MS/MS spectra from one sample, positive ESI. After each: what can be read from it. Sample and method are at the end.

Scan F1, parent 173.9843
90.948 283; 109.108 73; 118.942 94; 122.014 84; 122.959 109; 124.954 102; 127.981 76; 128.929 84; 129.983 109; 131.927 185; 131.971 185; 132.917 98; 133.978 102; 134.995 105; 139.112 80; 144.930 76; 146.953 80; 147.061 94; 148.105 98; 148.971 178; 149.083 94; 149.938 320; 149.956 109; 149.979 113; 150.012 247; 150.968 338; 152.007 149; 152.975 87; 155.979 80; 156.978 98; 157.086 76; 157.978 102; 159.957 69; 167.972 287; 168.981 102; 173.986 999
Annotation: No confident match or formula. Retention time: 0.6 min.

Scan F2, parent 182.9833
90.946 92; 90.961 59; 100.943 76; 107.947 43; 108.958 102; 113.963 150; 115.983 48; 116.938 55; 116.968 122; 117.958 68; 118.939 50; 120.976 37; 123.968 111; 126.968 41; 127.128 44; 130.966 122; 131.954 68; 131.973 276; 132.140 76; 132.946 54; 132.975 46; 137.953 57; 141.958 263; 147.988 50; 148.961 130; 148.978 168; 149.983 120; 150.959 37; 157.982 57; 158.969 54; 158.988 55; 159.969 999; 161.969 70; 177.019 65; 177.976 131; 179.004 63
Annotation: Reads as inorganic or metal-containing ion. A better scan would help confirm this. Confidence 0.77. Retention time: 0.7 min.

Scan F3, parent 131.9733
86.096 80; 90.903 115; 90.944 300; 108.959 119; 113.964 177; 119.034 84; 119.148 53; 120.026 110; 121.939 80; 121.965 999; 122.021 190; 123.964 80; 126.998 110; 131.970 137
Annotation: Likely iron adduct ion: FeC2H6NO2+. Confidence 0.97. Retention time: 0.6 min.

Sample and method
Mass spectrometer: maXis
Sample metadata: method: reverse phase C18, ESI positive, maXis II; run type: blank
Title: twin study
Tags: fecal, NAFLD, twins
